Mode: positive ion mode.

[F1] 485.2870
313.2733:100 C19H37O3+ (loss of C3H9O6P)
57.0701:29 C4H9+
98.9840:23 H4O4P+
71.0855:21 C5H11+
155.0104:14 C3H8O5P+
95.0856:11 C7H11+
85.1010:10 C6H13+
449.2641:9 C22H42O7P+ (loss of 2 H2O)
81.0699:7 C6H9+
57.0337:6 C3H5O+
109.1011:5 C8H13+
83.0854:4 C6H11+
67.0542:3
69.0699:3
55.0544:3
97.1012:3
393.2389:2
ID: Tentatively the lipid LPG 16:0 (C22H45O9P, [M+H]+). tR 7.0 min.

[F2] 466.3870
104.1069:100
169.0260:41
112.9996:31
86.0964:24
337.2734:21 C21H37O3+ (loss of C7H15NO)
81.0698:18 C6H9+
413.3057:17
67.0542:13 C5H7+
60.0809:12
124.9998:11
184.0730:10 C9H12O4+•
95.0854:10 C7H11+
466.3880:9 C28H52NO4+ precursor
83.0855:7 C6H11+
69.0698:6 C5H9+
79.0543:6 C6H7+
123.1160:5 C9H15+
98.9838:5
ID: Tentative composition C28H52NO4+. A better scan would help confirm this. tR 7.1 min.

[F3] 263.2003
263.2001:100 C17H27O2+ precursor
93.0698:92 C7H9+ (loss of C10H18O2)
119.0854:74 C9H11+ (loss of C8H16O2)
105.0698:69 C8H9+ (loss of C9H18O2)
133.1012:56 C10H13+ (loss of C7H14O2)
79.0541:55 C6H7+ (loss of C11H20O2)
81.0698:47 C6H9+ (loss of C11H18O2)
107.0855:34 C8H11+ (loss of C9H16O2)
55.0544:33 C4H7+
67.0542:32 C5H7+ (loss of C12H20O2)
147.1165:28 C11H15+ (loss of C6H12O2)
161.0957:27 C11H13O+ (loss of C6H14O)
161.1324:26 C12H17+ (loss of C5H10O2)
175.1119:22 C12H15O+ (loss of C5H12O)
131.0856:22 C10H11+ (loss of C7H16O2)
121.1011:21 C9H13+ (loss of C8H14O2)
69.0699:20 C5H9+ (loss of C12H18O2)
193.1229:20 C12H17O2+ (loss of C5H10)
ID: Tentatively the lipid FA 17:3;O (C17H28O3, [M+H-H2O]+). tR 6.9 min.

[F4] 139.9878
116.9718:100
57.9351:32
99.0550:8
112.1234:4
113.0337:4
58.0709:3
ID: Reads as inorganic or metal-containing ion. A better scan would help confirm this. tR 6.9 min.

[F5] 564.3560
395.3297:100
413.3401:93
123.1167:29 C9H15+
377.3185:28
141.1274:25 C9H17O+
81.0699:25 C6H9+
431.3529:25
145.1012:23 C11H13+
107.0854:22 C8H11+
147.1166:20 C11H15+
159.1163:19 C12H15+
253.1940:19 C19H25+
95.0854:18 C7H11+
161.1321:16 C12H17+
119.0854:15 C9H11+
466.3878:14 C28H52NO4+ (loss of H2O4S)
493.2957:13
133.1009:13 C10H13+
ID: C28H54NO8S+; most likely C28H50O8S as [M+NH4]+. No structure assigned. tR 6.9 min.
Chance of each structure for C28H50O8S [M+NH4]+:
CC(CCC(C)(O)C(C)(C)OS(=O)(=O)O)C1CCC2C3C(O)CC4CC(O)CCC4(C)C3CC(O)C12C (in silico) (13%)
other (87%)

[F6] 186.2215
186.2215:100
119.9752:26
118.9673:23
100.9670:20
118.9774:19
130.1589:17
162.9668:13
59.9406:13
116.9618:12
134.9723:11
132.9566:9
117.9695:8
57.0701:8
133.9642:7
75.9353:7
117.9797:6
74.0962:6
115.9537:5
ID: Ion formula C12H28N+; adduct and structure open. Much of the strong signal is not assigned to this ion. tR 7.1 min.

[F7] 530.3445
313.2730:100 C19H37O3+
57.0701:23 C4H9+
71.0855:16 C5H11+
98.9841:13 H4O4P+
449.2645:11 C22H42O7P+ (loss of C2H11NO2)
95.0853:11 C7H11+
85.1010:11 C6H13+
147.0764:10
155.0107:8 C3H8O5P+
130.0499:6
218.1125:4
83.0856:4 C6H11+
97.1011:4 C7H13+
109.1007:4
69.0699:4
81.0700:4
57.0337:4
402.3503:4
ID: Likely the lipid LPG 18:0 (C24H49O9P, [M+NH4]+). tR 7.1 min.

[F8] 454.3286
104.1069:100 C5H14NO+
86.0963:30 C5H12N+
454.3285:27 C22H49NO6P+ precursor
124.9997:19 C2H6O4P+
184.0732:14 C5H15NO4P+
60.0809:13 C3H10N+
71.0729:4
98.9840:3
57.0702:2
ID: Likely the lipid LPC O-14:0 (C22H48NO6P, [M+H]+). tR 7.1 min.

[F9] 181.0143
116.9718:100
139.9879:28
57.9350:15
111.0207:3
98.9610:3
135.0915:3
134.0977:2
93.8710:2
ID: Reads as inorganic or metal-containing ion. tR 7.0 min.

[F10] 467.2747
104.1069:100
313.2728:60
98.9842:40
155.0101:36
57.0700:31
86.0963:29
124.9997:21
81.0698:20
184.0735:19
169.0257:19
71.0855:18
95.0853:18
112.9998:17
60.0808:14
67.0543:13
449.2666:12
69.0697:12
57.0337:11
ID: Small ions: 104.1069 C5H14NO+, 95.0853 C7H11+, 86.0963 C5H12N+, 81.0698 C6H9+, 71.0855 C5H11+, 69.0697 C5H9+, 67.0543 C5H7+, 60.0808 C3H10N+, 57.0700 C4H9+, 57.0337 C3H5O+. tR 7.2 min.

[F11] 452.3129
104.1069:100 C5H14NO+
452.3128:86 C22H47NO6P+ precursor
86.0963:78 C5H12N+
124.9998:60 C2H6O4P+
184.0734:30 C5H15NO4P+
60.0810:19 C3H10N+
71.0729:14
181.0259:14 C5H10O5P+
240.0995:10 C8H19NO5P+
98.9840:9 H4O4P+
311.2587:3
57.0338:3
58.0653:3
69.0697:3
55.0543:2
143.0094:2
63.0669:2
ID: C22H47NO6P+; most likely C22H46NO6P as [M+H]+. No structure assigned. tR 7.1 min.

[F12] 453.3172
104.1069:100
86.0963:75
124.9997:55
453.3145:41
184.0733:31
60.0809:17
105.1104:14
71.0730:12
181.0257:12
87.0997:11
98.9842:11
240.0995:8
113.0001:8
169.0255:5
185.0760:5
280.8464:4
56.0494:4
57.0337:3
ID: Small ions: 104.1069 C5H14NO+, 86.0963 C5H12N+, 60.0809 C3H10N+. tR 7.1 min.

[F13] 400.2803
133.0605:100 C4H9N2O3+
85.0283:57 C4H5O2+
87.0553:31 C3H7N2O+
74.0235:12 C2H4NO2+
88.0392:10 C3H6NO2+
268.2263:9 C16H30NO2+ (loss of C4H8N2O3)
173.0556:8 C6H9N2O4+
60.0809:8 C3H10N+
57.0700:8 C4H9+
211.2048:8 C14H27O+ (loss of C6H11N3O4)
95.0855:7 C7H11+
71.0854:6 C5H11+
240.2337:5
81.0701:4 C6H9+
117.9597:4
78.8765:4
209.1943:4
102.1058:4
ID: Tentatively CCCCCCCCCCCCCC(=O)NCC(=O)NC(CC(N)=O)C(=O)O or a related isomer (C20H37N3O5, [M+H]+). tR 7.1 min.
Chance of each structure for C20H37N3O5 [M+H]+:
CCCCCCCCCCCCCC(=O)NCC(=O)NC(CC(N)=O)C(=O)O (67%)
other (33%)

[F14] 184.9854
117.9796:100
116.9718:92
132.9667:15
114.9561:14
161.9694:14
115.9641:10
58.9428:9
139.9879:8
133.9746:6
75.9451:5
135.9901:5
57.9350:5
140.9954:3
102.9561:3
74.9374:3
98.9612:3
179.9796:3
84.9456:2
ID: Reads as inorganic or metal-containing ion. tR 7.1 min.

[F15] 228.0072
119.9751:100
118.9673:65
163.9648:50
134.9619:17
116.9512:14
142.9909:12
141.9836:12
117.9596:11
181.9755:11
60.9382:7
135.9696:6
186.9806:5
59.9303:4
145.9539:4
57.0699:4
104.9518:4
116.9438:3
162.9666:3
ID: Reads as inorganic or metal-containing ion. tR 7.1 min.

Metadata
Organism: Mus musculus
MS platform: Q Exactive
Material: ileum
Extract: 70% methanol
Genotype: wild type
Study: BAAT knockout mouse metabolome
Tags: Mouse, bile acid, BAAT
